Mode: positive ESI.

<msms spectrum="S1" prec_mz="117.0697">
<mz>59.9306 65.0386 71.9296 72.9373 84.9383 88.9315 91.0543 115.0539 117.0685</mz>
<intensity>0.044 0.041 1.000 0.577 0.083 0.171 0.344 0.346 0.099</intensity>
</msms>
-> Tentative composition C9H9+. The call may need more than this one scan. Some main peaks are unassigned, so the spectrum may be mixed.

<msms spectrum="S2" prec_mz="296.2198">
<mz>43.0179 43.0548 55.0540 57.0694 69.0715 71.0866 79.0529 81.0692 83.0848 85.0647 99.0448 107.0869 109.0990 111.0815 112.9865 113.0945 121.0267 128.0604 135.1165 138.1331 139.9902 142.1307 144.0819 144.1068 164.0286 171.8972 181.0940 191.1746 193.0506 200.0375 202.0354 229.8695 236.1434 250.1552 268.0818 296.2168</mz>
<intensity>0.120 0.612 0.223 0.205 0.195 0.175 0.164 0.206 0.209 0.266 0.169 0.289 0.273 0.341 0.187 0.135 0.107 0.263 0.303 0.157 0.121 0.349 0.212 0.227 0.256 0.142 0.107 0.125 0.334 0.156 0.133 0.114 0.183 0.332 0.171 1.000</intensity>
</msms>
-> Small ions: 135.1165 C10H15+, 83.0848 C6H11+, 71.0866 C5H11+, 57.0694 C4H9+, 55.0540 C4H7+, 43.0548 C3H7+, 43.0179 C2H3O+. No confident formula. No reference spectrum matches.

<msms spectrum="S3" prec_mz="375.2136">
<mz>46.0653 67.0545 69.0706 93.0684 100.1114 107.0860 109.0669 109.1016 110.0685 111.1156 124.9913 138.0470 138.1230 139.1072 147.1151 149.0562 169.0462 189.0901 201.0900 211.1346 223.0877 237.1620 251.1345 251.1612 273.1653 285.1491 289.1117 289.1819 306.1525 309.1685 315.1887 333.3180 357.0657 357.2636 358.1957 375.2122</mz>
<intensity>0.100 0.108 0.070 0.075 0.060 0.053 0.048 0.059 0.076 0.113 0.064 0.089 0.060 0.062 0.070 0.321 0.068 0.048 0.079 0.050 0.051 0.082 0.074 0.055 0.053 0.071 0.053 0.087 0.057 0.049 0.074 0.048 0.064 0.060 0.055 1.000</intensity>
<ion>"" "C5H7+" "C5H9+" "" "" "C8H11+" "" "C8H13+" "" "C8H15+" "" "" "" "" "" "C7H10NaO2+" "C6H10NaO4+" "C12H13O2+" "C13H13O2+" "" "" "" "" "C13H24NaO3+" "C12H26NaO5+" "" "" "" "" "" "" "" "" "" "" "C20H32NaO5+ precursor"</ion>
</msms>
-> Tentative composition C20H32NaO5+. Estimated probability 0.66.
Candidates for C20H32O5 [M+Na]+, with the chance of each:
- PGI2, CCCCCC(O)C=CC1C(O)CC2OC(=CCCCC(=O)O)CC21: 0.32
- Thromboxane A2, CCCCCC(O)C=CC1OC2CC(O2)C1CC=CCCCC(=O)O: 0.13
- none of these: 0.55

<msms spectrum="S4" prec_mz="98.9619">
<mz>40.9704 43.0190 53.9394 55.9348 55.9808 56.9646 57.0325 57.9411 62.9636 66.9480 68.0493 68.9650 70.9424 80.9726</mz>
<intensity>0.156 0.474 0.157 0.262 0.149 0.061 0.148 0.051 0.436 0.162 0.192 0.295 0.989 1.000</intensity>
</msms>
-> Likely inorganic or metal-containing ion. Estimated probability 0.80.

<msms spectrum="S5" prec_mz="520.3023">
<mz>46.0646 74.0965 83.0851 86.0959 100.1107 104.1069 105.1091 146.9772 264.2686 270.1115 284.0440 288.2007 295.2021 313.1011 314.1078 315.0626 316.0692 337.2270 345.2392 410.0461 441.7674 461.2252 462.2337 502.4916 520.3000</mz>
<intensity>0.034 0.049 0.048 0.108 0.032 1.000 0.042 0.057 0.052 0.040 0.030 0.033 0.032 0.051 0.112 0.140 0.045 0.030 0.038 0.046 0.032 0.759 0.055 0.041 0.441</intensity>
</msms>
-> Small ions: 104.1069 C5H14NO+, 86.0959 C5H12N+. No confident formula. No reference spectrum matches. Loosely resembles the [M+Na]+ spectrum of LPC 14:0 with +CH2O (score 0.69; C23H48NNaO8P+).

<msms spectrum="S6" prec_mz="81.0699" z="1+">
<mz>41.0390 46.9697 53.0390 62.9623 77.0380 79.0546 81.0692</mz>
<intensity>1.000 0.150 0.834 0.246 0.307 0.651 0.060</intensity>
<ion>"C3H5+ loss of C3H4" "" "C4H5+ loss of C2H4" "" "" "" "C6H9+ precursor"</ion>
</msms>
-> Tentative composition C6H9+. Estimated probability 0.73.

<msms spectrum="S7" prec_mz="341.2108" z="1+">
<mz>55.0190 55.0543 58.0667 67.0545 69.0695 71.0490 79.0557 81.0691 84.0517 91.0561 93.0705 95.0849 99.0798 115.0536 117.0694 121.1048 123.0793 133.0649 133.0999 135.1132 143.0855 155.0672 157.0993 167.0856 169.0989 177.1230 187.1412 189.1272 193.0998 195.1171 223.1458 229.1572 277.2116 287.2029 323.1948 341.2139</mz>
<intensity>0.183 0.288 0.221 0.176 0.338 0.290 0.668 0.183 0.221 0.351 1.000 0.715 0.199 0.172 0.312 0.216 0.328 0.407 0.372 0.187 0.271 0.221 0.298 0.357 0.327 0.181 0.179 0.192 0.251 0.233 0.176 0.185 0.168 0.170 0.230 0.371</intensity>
<ion>"C3H3O+" "C4H7+" "" "C5H7+" "C5H9+" "C4H7O+" "" "C6H9+" "" "" "C7H9+" "C7H11+" "C6H11O+" "C9H7+" "C9H9+" "" "C8H11O+" "C9H9O+" "C10H13+" "" "C11H11+" "" "" "C13H11+" "" "" "" "C13H17O+" "C15H13+" "C15H15+" "" "C16H21O+" "" "" "" "C22H29O3+ precursor"</ion>
</msms>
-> Tentative composition C22H29O3+. Estimated probability 0.86.

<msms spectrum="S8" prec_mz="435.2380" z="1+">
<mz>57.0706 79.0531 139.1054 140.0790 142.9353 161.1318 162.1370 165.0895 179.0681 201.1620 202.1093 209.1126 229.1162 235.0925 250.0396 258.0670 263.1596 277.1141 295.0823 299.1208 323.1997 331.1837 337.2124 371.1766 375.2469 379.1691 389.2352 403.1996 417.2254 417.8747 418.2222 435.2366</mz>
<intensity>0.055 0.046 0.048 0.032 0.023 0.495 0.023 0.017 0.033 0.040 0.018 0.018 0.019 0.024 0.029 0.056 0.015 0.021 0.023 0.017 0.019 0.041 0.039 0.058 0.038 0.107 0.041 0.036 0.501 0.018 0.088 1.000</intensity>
<ion>"C4H9+" "C6H7+" "" "" "" "C12H17+" "" "" "" "C15H21+" "" "" "" "" "" "" "" "" "C14H15O7+" "" "" "" "" "" "" "" "" "" "C24H33O6+ loss of H2O" "" "" "C24H35O7+ precursor"</ion>
</msms>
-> Tentative composition C24H35O7+. Estimated probability 0.54.

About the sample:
Source: Homo sapiens
Mass spectrometer: 6545 Q-TOF LC/MS
Study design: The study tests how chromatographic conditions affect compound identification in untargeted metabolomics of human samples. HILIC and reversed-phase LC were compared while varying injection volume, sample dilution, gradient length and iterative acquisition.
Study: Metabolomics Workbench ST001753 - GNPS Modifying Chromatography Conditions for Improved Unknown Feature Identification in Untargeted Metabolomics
